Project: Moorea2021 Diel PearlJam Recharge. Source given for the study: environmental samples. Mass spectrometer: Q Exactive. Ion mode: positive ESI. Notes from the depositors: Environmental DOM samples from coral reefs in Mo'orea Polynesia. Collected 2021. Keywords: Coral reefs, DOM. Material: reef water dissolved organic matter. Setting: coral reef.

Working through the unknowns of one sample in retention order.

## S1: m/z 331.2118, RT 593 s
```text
185.1538 <29.2> (C11H21O2+)
183.0654 <19.4>
176.9889 <12.9>
171.1374 <12.9> (C10H19O2+)
161.0809 <16.5> (C7H13O4+)
155.0703 <30.6> (C8H11O3+)
153.1274 <68.4> (C10H17O+)
147.0650 <25.9> (C6H11O4+)
137.0599 <15.6> (C8H9O2+)
135.1168 <52.0> (C10H15+)
129.0546 <53.1> (C6H9O3+)
111.0806 <21.4> (C7H11O+)
111.0442 <77.7> (C6H7O2+)
109.1011 <13.7> (C8H13+)
109.0651 <17.0> (C7H9O+)
107.0857 <17.5> (C8H11+)
101.0598 <51.6> (C5H9O2+)
98.9842 <100.0>
97.0648 <16.9> (C6H9O+)
95.0855 <20.6> (C7H11+)
93.0701 <15.6> (C7H9+)
81.0701 <20.8> (C6H9+)
```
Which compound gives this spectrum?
C17H31O6+; most likely C17H30O6 as [M+H]+. No structure assigned. Class: Fatty Acyls. Confidence 0.96.

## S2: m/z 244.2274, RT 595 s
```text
244.2262 <71.0> (C14H30NO2+ (precursor))
229.1461 <9.2>
227.2011 <100.0> (C14H27O2+ loss of NH3)
226.2173 <17.0> (C14H28NO+ loss of H2O)
226.1810 <31.5>
226.1308 <19.4>
191.1797 <19.0> (C14H23+ loss of 2 H2O + NH3)
183.1746 <9.4> (C12H23O+ loss of C2H7NO)
180.1755 <8.7> (C12H22N+ loss of C2H8O2)
162.0920 <17.4>
151.1483 <14.9> (C11H19+ loss of C3H11NO2)
149.1326 <9.9> (C11H17+ loss of C3H13NO2)
135.1171 <9.6>
123.1171 <21.0> (C9H15+)
121.1013 <10.6> (C9H13+)
109.1015 <30.5> (C8H13+)
107.0858 <8.3> (C8H11+)
97.1017 <10.5> (C7H13+)
95.0857 <59.3> (C7H11+)
85.1015 <11.9> (C6H13+)
83.0859 <19.2> (C6H11+)
81.0702 <12.3> (C6H9+)
```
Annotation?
[M+H]+ of C14H29NO2; a weak lead is N-lauroylethanolamine, CCCCCCCCCCCC(=O)NCCO or something close to it. Confidence 0.70.

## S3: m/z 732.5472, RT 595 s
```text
666.3306 <2.5>
349.2577 <3.8>
291.2170 <5.7> (C15H31O5+)
290.7529 <2.7>
233.1750 <15.5> (C12H25O4+)
233.1291 <2.6>
186.9343 <2.9>
175.1331 <39.3> (C9H19O3+)
159.1385 <3.0>
138.8928 <2.3>
133.0856 <2.4>
117.0911 <100.0> (C6H13O2+)
115.0755 <18.9> (C6H11O2+)
101.0960 <4.1> (C6H13O+)
99.0806 <6.6> (C6H11O+)
97.0651 <2.9>
89.0594 <2.3>
```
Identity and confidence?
[M+NH4]+ of C36H74O13, probably PPG (12), CC(O)COC(C)COC(C)COC(C)COC(C)COC(C)COC(C)COC(C)COC(C)COC(C)COC(C)COC(C)CO. Class: Organooxygen compounds. Confidence 0.89.
Ranked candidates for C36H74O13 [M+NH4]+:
  0.89 PPG (12), CC(O)COC(C)COC(C)COC(C)COC(C)COC(C)COC(C)COC(C)COC(C)COC(C)COC(C)COC(C)CO
  0.11 none of these

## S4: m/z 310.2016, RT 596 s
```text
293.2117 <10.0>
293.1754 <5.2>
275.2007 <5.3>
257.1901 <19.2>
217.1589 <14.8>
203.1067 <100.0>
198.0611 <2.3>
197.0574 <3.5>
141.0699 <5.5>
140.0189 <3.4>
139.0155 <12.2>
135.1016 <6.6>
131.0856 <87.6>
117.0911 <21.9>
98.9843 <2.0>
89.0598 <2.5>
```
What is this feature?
C17H28NO4+; most likely C17H24O4 as [M+NH4]+. No structure assigned. Some main peaks are unassigned, so the spectrum may be mixed.

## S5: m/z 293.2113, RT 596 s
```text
293.2137 <12.4> (C18H29O3+ (precursor))
275.2004 <14.1> (C18H27O2+ loss of H2O)
275.1432 <5.2>
257.1902 <51.7> (C18H25O+ loss of 2 H2O)
251.1433 <56.3>
239.1796 <6.0> (C18H23+ loss of 3 H2O)
229.1953 <6.1> (C17H25+ loss of CH2O2 + H2O)
217.1590 <50.7> (C15H21O+ loss of C3H8O2)
215.1797 <12.0> (C16H23+ loss of C2H6O3)
203.1067 <65.7>
199.1485 <4.8> (C15H19+ loss of C3H10O3)
197.1326 <4.9> (C15H17+ loss of C3H12O3)
187.1481 <6.7> (C14H19+)
173.1325 <5.1> (C13H17+)
159.1170 <5.3> (C12H15+)
145.1013 <5.0> (C11H13+)
141.0701 <7.8> (C11H9+)
133.1013 <4.9> (C10H13+)
131.0856 <100.0> (C10H11+)
119.0856 <5.7> (C9H11+)
117.0911 <14.8> (C6H13O2+)
95.0857 <5.3> (C7H11+)
```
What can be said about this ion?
C18H29O3+; most likely C18H28O3 as [M+H]+. No structure assigned. Confidence 0.85.

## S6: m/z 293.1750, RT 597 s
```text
276.2044 <12.4>
275.2005 <30.0>
275.1434 <8.9>
257.1902 <100.0>
251.1433 <70.4>
239.1796 <11.5>
229.1958 <10.3>
217.1589 <88.3> (C15H21O+ loss of C2H4O3)
215.1797 <28.3> (C16H23+ loss of CH2O4)
203.1067 <51.8> (C13H15O2+ loss of C4H10O2)
199.1484 <10.9> (C15H19+ loss of C2H6O4)
187.1482 <14.0> (C14H19+)
183.1170 <9.0> (C14H15+)
173.1325 <9.2> (C13H17+)
159.1171 <11.4> (C12H15+)
145.1015 <11.8> (C11H13+)
133.1012 <10.1> (C10H13+)
131.0856 <78.4> (C10H11+)
119.0856 <15.9> (C9H11+)
109.1013 <12.4> (C8H13+)
107.0856 <11.1> (C8H11+)
95.0856 <11.7> (C7H11+)
```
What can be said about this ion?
C17H25O4+; most likely C17H24O4 as [M+H]+. No structure assigned. Confidence 0.93.

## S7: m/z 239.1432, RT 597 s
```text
239.1447 <78.5> (C17H19O+ (precursor))
221.1903 <20.9>
221.1528 <16.5>
203.1809 <21.4>
179.1436 <20.0>
179.0857 <15.5> (C14H11+ loss of C3H8O)
165.1279 <15.6>
163.1488 <15.2>
163.0757 <89.7>
161.1330 <29.5>
161.0594 <15.2>
147.1167 <16.9> (C11H15+ loss of C6H4O)
123.1169 <17.8> (C9H15+)
123.0805 <23.5> (C8H11O+)
121.1012 <22.5> (C9H13+)
119.0857 <17.6> (C9H11+)
109.1012 <22.5> (C8H13+)
107.0857 <17.0> (C8H11+)
105.0337 <100.0> (C7H5O+)
95.0857 <27.1> (C7H11+)
83.0859 <17.3> (C6H11+)
81.0702 <24.0> (C6H9+)
```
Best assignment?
Ion formula probably C17H19O+. Confidence 0.75.

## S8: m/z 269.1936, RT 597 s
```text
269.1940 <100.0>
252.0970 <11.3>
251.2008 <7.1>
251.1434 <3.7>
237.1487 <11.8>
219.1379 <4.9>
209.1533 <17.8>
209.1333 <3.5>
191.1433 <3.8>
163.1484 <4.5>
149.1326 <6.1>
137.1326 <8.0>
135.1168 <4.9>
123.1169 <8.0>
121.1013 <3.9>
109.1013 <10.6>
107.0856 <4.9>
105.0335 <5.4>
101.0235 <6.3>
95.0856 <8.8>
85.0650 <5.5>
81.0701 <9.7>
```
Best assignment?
Low-mass fragments fit 163.1484 C12H19+, 149.1326 C11H17+, 137.1326 C10H17+, 135.1168 C10H15+, 123.1169 C9H15+, 121.1013 C9H13+, 109.1013 C8H13+, 107.0856 C8H11+, 95.0856 C7H11+, 85.0650 C5H9O+, 81.0701 C6H9+. No formula scored well. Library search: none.

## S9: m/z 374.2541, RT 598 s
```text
339.1981 <2.6>
312.3265 <18.4>
311.2013 <2.1>
195.1016 <42.5> (C11H15O3+)
171.1018 <31.0> (C9H15O3+)
167.1074 <3.0>
153.0911 <100.0> (C9H13O2+)
135.0804 <2.1>
133.1013 <2.1>
123.1168 <2.3>
111.0805 <13.3> (C7H11O+)
109.1013 <3.4>
107.0855 <3.9>
102.0914 <2.5>
95.0856 <2.9>
95.0493 <3.5>
93.0698 <2.0>
88.0758 <2.4>
```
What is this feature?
C19H36NO6+; most likely C19H32O6 as [M+NH4]+. No structure assigned. Confidence 0.88.

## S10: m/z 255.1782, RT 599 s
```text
255.1776 <100.0> (C15H27OS+ (precursor))
237.1850 <4.0>
237.1283 <5.1>
209.1324 <3.0>
205.1954 <7.1> (C15H25+ loss of H2OS)
195.1176 <1.8>
179.1432 <4.8> (C12H19O+ loss of C3H8S)
163.1484 <2.1> (C12H19+ loss of C3H8OS)
149.1329 <5.4> (C11H17+)
137.1328 <1.9> (C10H17+)
135.1169 <5.3> (C10H15+)
123.1168 <5.3> (C9H15+)
121.1014 <4.4> (C9H13+)
109.1014 <10.9> (C8H13+)
107.0857 <4.4> (C8H11+)
105.0335 <3.7>
97.1013 <2.2> (C7H13+)
95.0857 <8.4> (C7H11+)
95.0492 <8.8> (C6H7O+)
93.0701 <3.2> (C7H9+)
83.0859 <2.4> (C6H11+)
81.0702 <5.1> (C6H9+)
```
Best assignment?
Ion formula probably C15H27OS+. Confidence 0.76.

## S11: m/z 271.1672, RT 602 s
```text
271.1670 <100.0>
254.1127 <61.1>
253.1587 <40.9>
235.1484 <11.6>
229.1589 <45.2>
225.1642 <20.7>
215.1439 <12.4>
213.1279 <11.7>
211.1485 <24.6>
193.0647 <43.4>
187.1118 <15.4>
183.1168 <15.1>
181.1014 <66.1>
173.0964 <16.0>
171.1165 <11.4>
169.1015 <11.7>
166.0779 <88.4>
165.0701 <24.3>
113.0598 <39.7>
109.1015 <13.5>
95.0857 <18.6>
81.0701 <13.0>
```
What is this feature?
C16H24NaO2+; most likely C16H24O2 as [M+Na]+. No structure assigned.

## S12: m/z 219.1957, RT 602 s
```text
201.1639 <19.1>
201.1275 <2.1>
173.1327 <4.4>
163.1331 <6.4> (C8H19O3+ loss of C4H8)
161.1327 <23.9>
159.1170 <6.4>
149.1327 <2.0>
145.1223 <7.7> (C8H17O2+ loss of C4H10O)
145.1014 <7.0>
133.1012 <3.9>
121.1013 <4.1> (C9H13+ loss of C3H14O3)
119.0856 <5.5>
107.0855 <3.5>
107.0704 <15.5> (C4H11O3+)
105.0700 <3.4>
101.0962 <22.8> (C6H13O+)
95.0856 <2.5>
89.0599 <100.0>
83.0858 <12.5> (C6H11+)
```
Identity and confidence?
[M+H]+ of C12H26O3; a weak lead is 1-[2-(2-butoxyethoxy)ethoxy]butane, CCCCOCCOCCOCCCC or something close to it. Class: Organooxygen compounds. Confidence 0.51.

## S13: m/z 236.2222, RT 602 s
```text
219.1957 <40.8> (C12H27O3+ loss of NH3)
163.1330 <27.2> (C8H19O3+ loss of C4H11N)
145.1224 <34.9>
107.0704 <19.0> (C4H11O3+)
101.0962 <27.5> (C6H13O+)
89.0598 <100.0>
83.0857 <11.3> (C6H11+)
```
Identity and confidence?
[M+NH4]+ of C12H26O3, probably 1-[2-(2-butoxyethoxy)ethoxy]butane, CCCCOCCOCCOCCCC. Confidence 0.80.
Ranked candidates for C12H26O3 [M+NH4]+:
  0.80 1-[2-(2-butoxyethoxy)ethoxy]butane, CCCCOCCOCCOCCCC
  0.20 none of these

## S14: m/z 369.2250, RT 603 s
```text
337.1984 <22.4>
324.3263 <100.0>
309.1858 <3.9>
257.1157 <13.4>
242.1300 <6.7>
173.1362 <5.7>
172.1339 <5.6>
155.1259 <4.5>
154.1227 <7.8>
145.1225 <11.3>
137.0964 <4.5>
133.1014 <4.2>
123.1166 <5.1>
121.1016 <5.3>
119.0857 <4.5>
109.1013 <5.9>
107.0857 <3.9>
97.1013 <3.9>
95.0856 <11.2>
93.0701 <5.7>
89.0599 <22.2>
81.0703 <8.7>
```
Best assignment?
Ion formula probably C18H34NaO6+. This scan alone may not settle the call.

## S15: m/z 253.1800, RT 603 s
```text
253.1807 <32.8> (C15H25O3+ (precursor))
235.1695 <22.2> (C15H23O2+ loss of H2O)
221.1537 <31.5> (C14H21O2+ loss of CH4O)
217.1952 <24.2>
197.1173 <71.4> (C11H17O3+ loss of C4H8)
179.1066 <14.8> (C11H15O2+ loss of C4H10O)
179.0856 <88.5>
175.1483 <26.7> (C13H19+ loss of C2H6O3)
165.0701 <100.0>
161.1325 <20.0> (C12H17+ loss of C3H8O3)
159.1172 <15.8> (C12H15+ loss of C3H10O3)
147.1172 <18.6> (C11H15+)
141.0548 <29.9> (C7H9O3+)
135.1169 <24.6> (C10H15+)
133.1013 <24.2> (C10H13+)
123.1170 <19.8> (C9H15+)
121.1013 <30.0> (C9H13+)
119.0856 <25.0> (C9H11+)
109.1012 <46.5> (C8H13+)
107.0856 <26.6> (C8H11+)
95.0856 <41.5> (C7H11+)
81.0702 <31.2> (C6H9+)
```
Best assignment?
C15H25O3+; most likely C15H24O3 as [M+H]+. No structure assigned. Confidence 0.92.

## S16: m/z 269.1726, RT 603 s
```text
269.1724 <100.0> (C13H26NaO4+ (precursor))
251.2010 <24.5>
227.1432 <31.2>
219.2107 <31.7>
163.1483 <30.0> (C12H19+)
151.1116 <24.4> (C10H15O+)
149.1326 <40.6> (C11H17+)
137.1325 <20.5> (C10H17+)
135.1167 <32.5> (C10H15+)
133.1012 <20.7> (C10H13+)
123.1169 <56.1> (C9H15+)
121.1012 <28.0> (C9H13+)
113.0598 <39.4> (C6H9O2+)
109.1013 <60.9> (C8H13+)
107.0855 <28.1> (C8H11+)
97.1013 <32.7> (C7H13+)
95.0856 <57.6> (C7H11+)
93.0701 <30.5> (C7H9+)
85.0650 <56.8> (C5H9O+)
83.0857 <83.3> (C6H11+)
81.0701 <41.1> (C6H9+)
77.0058 <18.9>
```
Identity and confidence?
Ion formula probably C13H26NaO4+. Confidence 0.88.

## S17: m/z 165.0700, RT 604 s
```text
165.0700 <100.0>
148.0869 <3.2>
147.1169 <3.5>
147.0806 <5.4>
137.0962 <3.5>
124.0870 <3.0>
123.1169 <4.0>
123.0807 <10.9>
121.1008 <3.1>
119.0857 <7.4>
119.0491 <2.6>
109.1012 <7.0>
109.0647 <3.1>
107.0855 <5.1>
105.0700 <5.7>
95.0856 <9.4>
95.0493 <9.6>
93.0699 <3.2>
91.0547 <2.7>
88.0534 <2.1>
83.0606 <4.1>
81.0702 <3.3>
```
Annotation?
No formula scored well. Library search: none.

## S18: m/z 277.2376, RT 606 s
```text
217.1047 <2.2>
203.0889 <3.6>
189.0733 <4.7>
175.0577 <2.7>
151.0966 <28.5> (C6H15O4+)
133.0860 <20.1>
107.0703 <4.4> (C4H11O3+)
89.0598 <100.0>
85.1013 <22.1> (C6H13+)
83.0857 <2.1>
```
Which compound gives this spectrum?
[M+H]+ of C15H32O4, probably 2-[2-(2-nonoxyethoxy)ethoxy]ethanol, CCCCCCCCCOCCOCCOCCO. Confidence 0.74.
Ranked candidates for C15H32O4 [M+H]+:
  0.74 2-[2-(2-nonoxyethoxy)ethoxy]ethanol, CCCCCCCCCOCCOCCOCCO
  0.03 2-[2-[2-(2-methyloctoxy)ethoxy]ethoxy]ethanol, CCCCCCC(C)COCCOCCOCCO
  0.23 none of these

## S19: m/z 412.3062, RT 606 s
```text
394.2975 <41.7>
362.2708 <18.5>
228.1963 <15.0> (C13H26NO2+)
217.1221 <15.5> (C14H17O2+)
210.1861 <35.7> (C13H24NO+)
186.1491 <100.0> (C10H20NO2+)
168.1382 <25.7> (C10H18NO+)
163.0758 <10.6> (C10H11O2+)
154.1230 <55.1> (C9H16NO+)
153.0914 <13.4> (C9H13O2+)
149.0600 <15.8> (C9H9O2+)
137.0963 <12.3> (C9H13O+)
125.0961 <14.7> (C8H13O+)
121.1013 <10.6> (C9H13+)
119.0856 <11.3> (C9H11+)
111.0805 <10.5> (C7H11O+)
109.1016 <20.7> (C8H13+)
107.0857 <23.7> (C8H11+)
95.0856 <16.0> (C7H11+)
93.0699 <27.2> (C7H9+)
91.0543 <10.4> (C7H7+)
81.0701 <16.6> (C6H9+)
```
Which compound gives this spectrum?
C23H42NO5+; most likely C23H41NO5 as [M+H]+. No structure assigned. Confidence 0.87.

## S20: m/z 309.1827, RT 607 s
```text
309.1856 <4.5> (C19H26NaO2+ (precursor))
291.2321 <2.0>
197.0574 <37.4> (C11H10NaO2+)
149.1327 <2.1>
147.1166 <2.5>
139.0155 <100.0>
137.0962 <4.0> (C9H13O+)
135.1171 <2.4>
133.1013 <2.2>
121.1012 <4.3> (C9H13+)
119.0855 <2.5>
109.1014 <2.9>
107.0856 <2.9>
98.9842 <15.4>
95.0857 <4.9> (C7H11+)
85.0650 <2.2>
81.0702 <3.1>
```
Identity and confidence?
Ion formula probably C19H26NaO2+. Another ion of the same compound would help confirm this. Confidence 0.64.

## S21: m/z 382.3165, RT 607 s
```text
365.2906 <34.8> (C19H41O6+ loss of NH3)
350.2711 <3.1>
319.2285 <3.0>
239.1492 <38.1> (C10H23O6+)
215.2006 <5.1>
203.0833 <7.4>
195.1237 <3.4>
177.1123 <10.9> (C8H17O4+)
167.1066 <8.4> (C10H15O2+)
163.1334 <6.3> (C8H19O3+)
151.0969 <4.6> (C6H15O4+)
149.0960 <7.2> (C10H13O+)
149.0600 <3.0>
140.1073 <3.2>
133.0860 <63.0> (C6H13O3+)
131.0854 <3.5>
121.1014 <3.4>
109.1012 <3.9>
107.0856 <8.4> (C8H11+)
95.0858 <4.1> (C7H11+)
89.0598 <100.0> (C4H9O2+)
85.1014 <15.7> (C6H13+)
```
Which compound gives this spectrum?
[M+NH4]+ of C19H40O6; a weak lead is 3,6,9,12,15-Pentaoxatetracosan-1-ol, CCCCCCCCCOCCOCCOCCOCCOCCO or something close to it. Class: Organooxygen compounds. Confidence 0.50.
Ranked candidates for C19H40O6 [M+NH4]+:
  0.18 3,6,9,12,15-Pentaoxatetracosan-1-ol, CCCCCCCCCOCCOCCOCCOCCOCCO
  0.82 none of these

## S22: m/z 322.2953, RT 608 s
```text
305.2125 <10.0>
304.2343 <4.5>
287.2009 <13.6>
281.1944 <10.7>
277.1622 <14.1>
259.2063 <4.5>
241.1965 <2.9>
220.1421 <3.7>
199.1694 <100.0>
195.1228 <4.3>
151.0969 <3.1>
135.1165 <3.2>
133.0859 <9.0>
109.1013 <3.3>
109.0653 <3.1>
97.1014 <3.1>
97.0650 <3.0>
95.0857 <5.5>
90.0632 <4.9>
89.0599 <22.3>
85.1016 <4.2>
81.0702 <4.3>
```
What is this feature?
Ion formula probably C17H40NO4+. Some main peaks are unassigned, so the spectrum may be mixed.
